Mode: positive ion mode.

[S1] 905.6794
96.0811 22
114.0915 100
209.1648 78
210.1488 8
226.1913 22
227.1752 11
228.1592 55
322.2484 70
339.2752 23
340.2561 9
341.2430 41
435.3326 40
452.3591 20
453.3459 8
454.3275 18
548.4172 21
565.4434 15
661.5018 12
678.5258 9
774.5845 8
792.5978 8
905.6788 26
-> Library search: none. No confident formula. Low-mass fragments fit 114.0915 C6H12NO+, 96.0811 C6H10N+. Elutes at 2.5 min.

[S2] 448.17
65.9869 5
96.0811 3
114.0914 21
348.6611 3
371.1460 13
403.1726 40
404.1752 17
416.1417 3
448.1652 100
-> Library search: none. No confident formula. Low-mass fragments fit 114.0914 C6H12NO+, 96.0811 C6H10N+. Elutes at 2.6 min.

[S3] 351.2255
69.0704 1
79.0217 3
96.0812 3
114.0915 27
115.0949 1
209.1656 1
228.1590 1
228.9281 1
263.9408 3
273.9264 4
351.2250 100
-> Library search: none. No confident formula. Low-mass fragments fit 114.0915 C6H12NO+, 96.0812 C6H10N+. Elutes at 2.6 min.

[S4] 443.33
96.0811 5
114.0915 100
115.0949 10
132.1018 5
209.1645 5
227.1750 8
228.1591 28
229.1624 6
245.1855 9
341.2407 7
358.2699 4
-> C23H44N3O5+; most likely C23H43N3O5 as [M+H]+. No structure assigned. What was isolated is the M+1 isotope of that ion. Elutes at 2.7 min.

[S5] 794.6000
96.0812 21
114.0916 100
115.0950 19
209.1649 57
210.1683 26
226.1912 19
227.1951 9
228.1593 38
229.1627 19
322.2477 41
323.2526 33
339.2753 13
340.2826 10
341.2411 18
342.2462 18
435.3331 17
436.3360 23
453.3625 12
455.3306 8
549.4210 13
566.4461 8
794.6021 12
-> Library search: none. No confident formula. Low-mass fragments fit 114.0916 C6H12NO+, 96.0812 C6H10N+. Elutes at 2.4 min.

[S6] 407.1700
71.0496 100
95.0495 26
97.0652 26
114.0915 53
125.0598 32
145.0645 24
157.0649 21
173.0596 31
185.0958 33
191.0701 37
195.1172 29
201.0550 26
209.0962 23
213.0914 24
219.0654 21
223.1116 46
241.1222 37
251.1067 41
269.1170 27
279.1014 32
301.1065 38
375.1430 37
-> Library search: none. No confident formula. Low-mass fragments fit 145.0645 C10H9O+, 125.0598 C7H9O2+, 114.0915 C6H12NO+, 97.0652 C6H9O+, 95.0495 C6H7O+, 71.0496 C4H7O+. Elutes at 2.6 min.

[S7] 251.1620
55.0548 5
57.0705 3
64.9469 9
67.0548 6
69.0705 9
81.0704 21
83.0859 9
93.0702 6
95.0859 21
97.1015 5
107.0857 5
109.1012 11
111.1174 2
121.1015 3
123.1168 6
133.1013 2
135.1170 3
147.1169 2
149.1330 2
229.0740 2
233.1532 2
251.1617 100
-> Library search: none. No confident formula. Low-mass fragments fit 123.1168 C9H15+, 111.1174 C8H15+, 109.1012 C8H13+, 97.1015 C7H13+, 95.0859 C7H11+, 83.0859 C6H11+, 81.0704 C6H9+, 67.0548 C5H7+. Elutes at 2.7 min.

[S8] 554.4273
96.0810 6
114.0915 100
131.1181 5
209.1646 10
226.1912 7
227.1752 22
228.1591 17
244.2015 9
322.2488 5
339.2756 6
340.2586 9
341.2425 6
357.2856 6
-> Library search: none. No confident formula. Low-mass fragments fit 114.0915 C6H12NO+, 96.0810 C6H10N+. Elutes at 2.5 min.

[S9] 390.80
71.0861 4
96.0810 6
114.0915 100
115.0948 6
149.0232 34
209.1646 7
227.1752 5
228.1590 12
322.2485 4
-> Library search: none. No confident formula. Low-mass fragments fit 149.0232 C8H5O3+, 114.0915 C6H12NO+, 96.0810 C6H10N+. Elutes at 2.7 min.

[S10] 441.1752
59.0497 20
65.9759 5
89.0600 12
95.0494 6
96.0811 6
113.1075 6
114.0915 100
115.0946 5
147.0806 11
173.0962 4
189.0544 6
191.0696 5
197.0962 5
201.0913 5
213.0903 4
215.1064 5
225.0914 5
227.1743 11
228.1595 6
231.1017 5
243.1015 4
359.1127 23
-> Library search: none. No confident formula. Low-mass fragments fit 114.0915 C6H12NO+, 113.1075 C6H13N2+, 96.0811 C6H10N+, 95.0494 C6H7O+, 89.0600 C4H9O2+, 59.0497 C3H7O+. Elutes at 2.4 min.

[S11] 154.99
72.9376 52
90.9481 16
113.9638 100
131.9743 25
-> Likely inorganic or metal-containing ion. Elutes at 2.5 min.

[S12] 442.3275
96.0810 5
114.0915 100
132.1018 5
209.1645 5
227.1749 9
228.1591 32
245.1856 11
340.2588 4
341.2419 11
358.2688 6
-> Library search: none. No confident formula. Low-mass fragments fit 114.0915 C6H12NO+. Elutes at 2.7 min.

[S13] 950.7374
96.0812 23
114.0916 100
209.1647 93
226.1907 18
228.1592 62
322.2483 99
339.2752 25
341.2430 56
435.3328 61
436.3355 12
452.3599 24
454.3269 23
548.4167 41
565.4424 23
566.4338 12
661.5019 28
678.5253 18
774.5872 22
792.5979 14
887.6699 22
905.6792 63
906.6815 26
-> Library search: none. No confident formula. Low-mass fragments fit 114.0916 C6H12NO+, 96.0812 C6H10N+. Elutes at 2.5 min.

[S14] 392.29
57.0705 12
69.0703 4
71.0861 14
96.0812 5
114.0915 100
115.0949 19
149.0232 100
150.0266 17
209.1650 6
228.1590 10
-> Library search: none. No confident formula. Low-mass fragments fit 149.0232 C8H5O3+, 114.0915 C6H12NO+, 96.0812 C6H10N+, 71.0861 C5H11+. Elutes at 2.7 min.

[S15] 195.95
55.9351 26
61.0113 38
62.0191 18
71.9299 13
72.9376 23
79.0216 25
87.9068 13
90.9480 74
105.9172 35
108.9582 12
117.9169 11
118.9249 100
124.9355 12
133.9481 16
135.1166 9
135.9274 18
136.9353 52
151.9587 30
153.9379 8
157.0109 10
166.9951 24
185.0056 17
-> Likely inorganic or metal-containing ion. Elutes at 2.7 min.

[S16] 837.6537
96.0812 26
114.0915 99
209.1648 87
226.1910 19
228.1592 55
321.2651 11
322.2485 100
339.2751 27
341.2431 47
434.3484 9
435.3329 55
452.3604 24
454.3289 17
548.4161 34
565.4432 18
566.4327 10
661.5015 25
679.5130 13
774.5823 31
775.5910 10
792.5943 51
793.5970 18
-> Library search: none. No confident formula. Low-mass fragments fit 114.0915 C6H12NO+, 96.0812 C6H10N+. Elutes at 2.4 min.

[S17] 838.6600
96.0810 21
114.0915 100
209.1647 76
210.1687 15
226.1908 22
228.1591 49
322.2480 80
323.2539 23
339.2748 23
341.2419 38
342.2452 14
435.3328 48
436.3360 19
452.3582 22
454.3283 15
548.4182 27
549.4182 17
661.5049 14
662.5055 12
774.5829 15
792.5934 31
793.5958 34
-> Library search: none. No confident formula. Low-mass fragments fit 114.0915 C6H12NO+, 96.0810 C6H10N+. Elutes at 2.4 min.

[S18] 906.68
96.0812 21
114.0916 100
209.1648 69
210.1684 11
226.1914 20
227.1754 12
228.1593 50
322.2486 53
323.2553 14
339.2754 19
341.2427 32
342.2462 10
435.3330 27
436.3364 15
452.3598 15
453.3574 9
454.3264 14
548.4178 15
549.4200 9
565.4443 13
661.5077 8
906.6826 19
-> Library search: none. No confident formula. Low-mass fragments fit 114.0916 C6H12NO+, 96.0812 C6H10N+. Elutes at 2.5 min.

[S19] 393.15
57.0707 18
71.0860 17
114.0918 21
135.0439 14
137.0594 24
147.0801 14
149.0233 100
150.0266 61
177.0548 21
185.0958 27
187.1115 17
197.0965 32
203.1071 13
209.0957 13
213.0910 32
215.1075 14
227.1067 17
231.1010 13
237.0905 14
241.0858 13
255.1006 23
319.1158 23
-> Reads as calcium adduct ion (CaC15H31NO6S+). Elutes at 2.6 min.

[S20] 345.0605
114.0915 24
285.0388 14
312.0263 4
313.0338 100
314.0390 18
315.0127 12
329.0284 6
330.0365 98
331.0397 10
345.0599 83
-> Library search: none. No confident formula. Low-mass fragments fit 114.0915 C6H12NO+. Elutes at 2.6 min.

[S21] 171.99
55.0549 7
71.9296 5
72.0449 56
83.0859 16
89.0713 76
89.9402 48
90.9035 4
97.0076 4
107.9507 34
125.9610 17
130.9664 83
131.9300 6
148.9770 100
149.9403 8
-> Likely inorganic or metal-containing ion. Elutes at 2.6 min.

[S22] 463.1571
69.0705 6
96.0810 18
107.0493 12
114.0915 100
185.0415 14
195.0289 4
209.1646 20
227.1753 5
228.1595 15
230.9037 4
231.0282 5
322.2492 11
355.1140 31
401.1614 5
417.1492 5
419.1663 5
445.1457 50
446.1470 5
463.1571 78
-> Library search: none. No confident formula. Low-mass fragments fit 114.0915 C6H12NO+, 107.0493 C7H7O+, 96.0810 C6H10N+, 69.0705 C5H9+. Elutes at 2.4 min.

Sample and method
Organism or sample type: Euphorbiaceae
Mass spectrometer: Q-Exactive Plus
Preparation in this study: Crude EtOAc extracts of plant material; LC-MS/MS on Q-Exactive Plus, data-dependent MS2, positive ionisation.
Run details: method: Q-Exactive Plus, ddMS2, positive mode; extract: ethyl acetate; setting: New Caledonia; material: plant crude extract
Title: New Caledonian Euphorbiaceae part2
